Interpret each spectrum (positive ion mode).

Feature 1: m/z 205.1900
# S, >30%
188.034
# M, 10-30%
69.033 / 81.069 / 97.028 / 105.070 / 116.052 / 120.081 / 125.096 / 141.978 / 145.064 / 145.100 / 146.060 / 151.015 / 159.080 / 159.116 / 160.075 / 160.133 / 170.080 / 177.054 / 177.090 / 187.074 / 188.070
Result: Best ion formula, uncertain: C10H25N2O2+. The call may need more than this one scan. Much of the strong signal is not assigned to this ion. Eluted at 1.6 min.

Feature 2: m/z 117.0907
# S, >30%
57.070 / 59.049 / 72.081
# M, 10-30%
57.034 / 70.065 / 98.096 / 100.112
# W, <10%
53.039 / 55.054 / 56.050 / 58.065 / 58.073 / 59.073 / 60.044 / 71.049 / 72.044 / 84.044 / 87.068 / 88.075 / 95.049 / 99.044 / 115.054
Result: Possibly a dimer of the ion at 59.049. Losses from the precursor: C2H4O2 to 57.070. Small ions: 72.081 C4H10N+, 72.044 C3H6NO+, 70.065 C4H8N+, 60.044 C2H6NO+, 59.049 C3H7O+, 58.065 C3H8N+, 57.070 C4H9+, 57.034 C3H5O+, 56.050 C3H6N+, 55.054 C4H7+. Possible markers: 70.065 (proline immonium). Eluted at 1.6 min.

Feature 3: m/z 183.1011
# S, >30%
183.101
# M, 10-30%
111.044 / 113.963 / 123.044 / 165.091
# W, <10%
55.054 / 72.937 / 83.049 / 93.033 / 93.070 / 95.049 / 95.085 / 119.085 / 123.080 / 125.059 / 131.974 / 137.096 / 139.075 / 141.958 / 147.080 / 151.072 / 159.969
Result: Ion C10H15O3+, likely [M+H]+ of C10H14O3; structure open. Eluted at 1.6 min.
Annotated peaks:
- 183.101 C10H15O3+ precursor
- 165.091 C10H13O2+
- 147.080 C10H11O+
- 139.075 C8H11O2+
- 137.096 C9H13O+
- 125.059 C7H9O2+
- 123.080 C8H11O+
- 123.044 C7H7O2+
- 119.085 C9H11+
- 111.044 C6H7O2+
- 95.085 C7H11+
- 95.049 C6H7O+
- 93.070 C7H9+
- 93.033 C6H5O+
- 83.049 C5H7O+
- 55.054 C4H7+

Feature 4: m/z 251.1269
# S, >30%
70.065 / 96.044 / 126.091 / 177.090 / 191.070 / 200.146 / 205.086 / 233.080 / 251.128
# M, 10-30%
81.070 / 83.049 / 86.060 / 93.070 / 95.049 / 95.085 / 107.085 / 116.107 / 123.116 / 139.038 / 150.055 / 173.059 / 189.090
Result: Losses from the precursor: C2H6O to 205.086. Small ions: 139.038 C7H7O3+, 126.091 C7H12NO+, 123.116 C9H15+, 116.107 C6H14NO+, 107.085 C8H11+, 95.085 C7H11+, 95.049 C6H7O+, 93.070 C7H9+, 86.060 C4H8NO+, 83.049 C5H7O+, 81.070 C6H9+, 70.065 C4H8N+. Possible markers: 70.065 (proline immonium). Eluted at 1.6 min.

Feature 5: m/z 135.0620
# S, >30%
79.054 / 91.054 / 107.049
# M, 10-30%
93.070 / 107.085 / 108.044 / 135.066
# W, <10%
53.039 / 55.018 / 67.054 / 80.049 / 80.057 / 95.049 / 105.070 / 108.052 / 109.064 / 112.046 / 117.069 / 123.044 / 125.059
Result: Unknown. Eluted at 1.7 min.

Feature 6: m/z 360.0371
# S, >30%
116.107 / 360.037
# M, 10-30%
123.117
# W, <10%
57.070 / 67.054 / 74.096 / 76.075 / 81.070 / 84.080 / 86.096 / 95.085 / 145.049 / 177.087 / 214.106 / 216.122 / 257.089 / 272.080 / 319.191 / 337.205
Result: Small ions: 145.049 C6H9O4+, 123.117 C9H15+, 116.107 C6H14NO+, 95.085 C7H11+, 86.096 C5H12N+, 84.080 C5H10N+, 81.070 C6H9+, 74.096 C4H12N+. Candidate ion formulas, none certain: C12H17ClNNaO6P+ (score 0.09, explains 77%). Eluted at 1.7 min.

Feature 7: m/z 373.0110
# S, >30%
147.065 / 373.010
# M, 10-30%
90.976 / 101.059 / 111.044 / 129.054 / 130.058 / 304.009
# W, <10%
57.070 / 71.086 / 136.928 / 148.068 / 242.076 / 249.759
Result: Small ions: 147.065 C6H11O4+, 129.054 C6H9O3+, 111.044 C6H7O2+, 101.059 C5H9O2+, 71.086 C5H11+, 57.070 C4H9+. Eluted at 1.7 min.

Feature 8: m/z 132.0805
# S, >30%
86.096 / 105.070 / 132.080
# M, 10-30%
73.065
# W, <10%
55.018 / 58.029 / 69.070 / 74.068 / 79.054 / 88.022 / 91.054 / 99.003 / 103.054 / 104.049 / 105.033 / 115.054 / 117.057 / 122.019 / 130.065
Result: Composition C9H10N+; not identified further. Eluted at 1.8 min.

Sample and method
Organism or sample type: Alternaria
Instrument: Q Exactive
Extract: ethyl acetate
Time: 3 weeks
Material: fungal culture extract
Method: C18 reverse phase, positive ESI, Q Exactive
Project: Chemical and Genetic Fungal Diversity
